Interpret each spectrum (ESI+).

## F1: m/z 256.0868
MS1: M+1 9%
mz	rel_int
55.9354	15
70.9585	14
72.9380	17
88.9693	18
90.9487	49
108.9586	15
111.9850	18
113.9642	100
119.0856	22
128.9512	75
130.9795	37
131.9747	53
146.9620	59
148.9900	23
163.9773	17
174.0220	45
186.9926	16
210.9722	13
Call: Likely iron adduct ion: FeC10H20N2O2+. Confidence 0.95. Retention 1248 s. Energy setting: 30.

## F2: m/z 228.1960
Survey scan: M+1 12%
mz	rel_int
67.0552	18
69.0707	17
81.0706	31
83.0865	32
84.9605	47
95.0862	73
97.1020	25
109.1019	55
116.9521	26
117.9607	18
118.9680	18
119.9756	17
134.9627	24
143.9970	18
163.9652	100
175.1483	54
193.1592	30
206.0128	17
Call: The ion is C13H26NO2+. Confidence 0.99. Retention 1251 s. Energy setting: 30.
Assigned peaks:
  m/z 67.0552 C5H7+
  m/z 69.0707 C5H9+
  m/z 81.0706 C6H9+
  m/z 83.0865 C6H11+
  m/z 95.0862 C7H11+
  m/z 97.1020 C7H13+
  m/z 109.1019 C8H13+
  m/z 175.1483 C13H19+ (2 H2O + NH3 lost)
  m/z 193.1592 C13H21O+ (H2O + NH3 lost)

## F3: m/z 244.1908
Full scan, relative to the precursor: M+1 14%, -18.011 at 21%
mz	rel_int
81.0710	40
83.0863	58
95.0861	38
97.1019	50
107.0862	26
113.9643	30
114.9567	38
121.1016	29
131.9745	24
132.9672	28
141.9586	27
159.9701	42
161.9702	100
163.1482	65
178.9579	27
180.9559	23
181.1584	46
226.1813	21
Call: Best ion formula, uncertain: C13H26NO3+. Some main peaks are unassigned, so the spectrum may be mixed. Retention 1253 s. Energy setting: 30.

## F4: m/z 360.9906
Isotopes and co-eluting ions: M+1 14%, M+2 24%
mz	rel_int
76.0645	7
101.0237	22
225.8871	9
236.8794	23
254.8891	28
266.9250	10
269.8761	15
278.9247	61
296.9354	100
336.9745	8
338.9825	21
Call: Likely inorganic or metal-containing ion. Confidence 0.80. Retention 1265 s. Energy setting: 30.

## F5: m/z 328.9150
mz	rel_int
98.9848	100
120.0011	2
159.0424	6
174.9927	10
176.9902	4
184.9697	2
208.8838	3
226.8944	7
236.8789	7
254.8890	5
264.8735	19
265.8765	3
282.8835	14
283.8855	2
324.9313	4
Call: Likely inorganic or metal-containing ion. Confidence 0.80. The spectrum may be mixed. Retention 1268 s. Energy setting: 30.

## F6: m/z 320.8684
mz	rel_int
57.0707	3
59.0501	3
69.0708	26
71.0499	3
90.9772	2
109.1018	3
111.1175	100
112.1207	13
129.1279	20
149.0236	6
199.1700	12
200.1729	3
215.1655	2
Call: No formula scored well. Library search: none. The spectrum may be mixed. Retention 1268 s. Energy setting: 30.

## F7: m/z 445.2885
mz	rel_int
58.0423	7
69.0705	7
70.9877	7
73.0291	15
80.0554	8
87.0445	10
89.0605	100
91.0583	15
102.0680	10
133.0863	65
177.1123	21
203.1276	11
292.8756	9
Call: No formula scored well. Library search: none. Retention 1270 s. Energy setting: 30.

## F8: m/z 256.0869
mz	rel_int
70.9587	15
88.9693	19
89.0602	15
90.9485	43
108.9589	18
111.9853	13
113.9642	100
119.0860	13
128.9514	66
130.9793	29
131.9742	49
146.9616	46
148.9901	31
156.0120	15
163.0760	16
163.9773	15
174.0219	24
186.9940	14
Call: Likely iron adduct ion: FeC10H20N2O2+. Confidence 0.95. Retention 1270 s. Energy setting: 30.

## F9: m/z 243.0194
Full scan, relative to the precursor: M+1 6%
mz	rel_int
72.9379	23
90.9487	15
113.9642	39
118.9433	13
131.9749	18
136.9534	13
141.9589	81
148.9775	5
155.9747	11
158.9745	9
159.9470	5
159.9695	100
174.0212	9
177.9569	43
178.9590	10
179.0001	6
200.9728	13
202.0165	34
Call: Likely inorganic or metal-containing ion. Confidence 0.80. Retention 1273 s. Energy setting: 30.

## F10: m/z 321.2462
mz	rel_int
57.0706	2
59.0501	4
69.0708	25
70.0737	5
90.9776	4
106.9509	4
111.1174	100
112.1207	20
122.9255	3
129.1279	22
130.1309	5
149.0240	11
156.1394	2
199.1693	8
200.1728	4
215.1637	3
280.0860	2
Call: C16H34NO5+; most likely C16H30O5 as [M+NH4]+. No structure assigned. What was isolated is the M+1 isotope of that ion. Confidence 0.89. The spectrum may be mixed. Retention 1280 s. Energy setting: 30.

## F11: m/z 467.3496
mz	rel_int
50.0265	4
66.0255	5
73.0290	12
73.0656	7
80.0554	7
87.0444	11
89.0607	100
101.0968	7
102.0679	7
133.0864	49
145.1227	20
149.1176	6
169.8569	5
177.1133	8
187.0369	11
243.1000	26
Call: No formula scored well. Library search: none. The spectrum may be mixed. Retention 1280 s. Energy setting: 30.

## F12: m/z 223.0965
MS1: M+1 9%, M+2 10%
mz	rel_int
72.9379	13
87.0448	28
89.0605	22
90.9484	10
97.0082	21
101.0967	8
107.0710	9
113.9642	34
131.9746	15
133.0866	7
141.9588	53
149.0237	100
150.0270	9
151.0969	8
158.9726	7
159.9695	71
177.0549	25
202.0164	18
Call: Likely Diethyl phthalate, CCOC(=O)c1ccccc1C(=O)OCC or a close isomer (C12H14O4, [M+H]+). Some main peaks are unassigned, so the spectrum may be mixed. Retention 1280 s. Energy setting: 30.

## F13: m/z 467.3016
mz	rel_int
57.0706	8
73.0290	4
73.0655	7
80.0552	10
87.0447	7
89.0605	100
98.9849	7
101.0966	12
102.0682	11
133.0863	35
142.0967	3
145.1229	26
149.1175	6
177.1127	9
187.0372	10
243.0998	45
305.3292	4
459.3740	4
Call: No formula scored well. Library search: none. The spectrum may be mixed. Retention 1282 s. Energy setting: 30.

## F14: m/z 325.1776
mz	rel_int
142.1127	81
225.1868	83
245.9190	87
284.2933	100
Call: The ion is C16H30KO4+. This ion alone may not settle the call. Some main peaks are unassigned, so the spectrum may be mixed. Retention 1283 s. Energy setting: 30.

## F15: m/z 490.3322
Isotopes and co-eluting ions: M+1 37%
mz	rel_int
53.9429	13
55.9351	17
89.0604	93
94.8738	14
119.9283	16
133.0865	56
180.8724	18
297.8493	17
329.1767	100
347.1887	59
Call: No formula scored well. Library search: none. Retention 1292 s. Energy setting: 30.

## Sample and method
Study organism: Reticulitermes speratus
Acquired on: Q Exactive
Run details: organism: Reticulitermes speratus; isolate: KF_MT548; tissue: King food
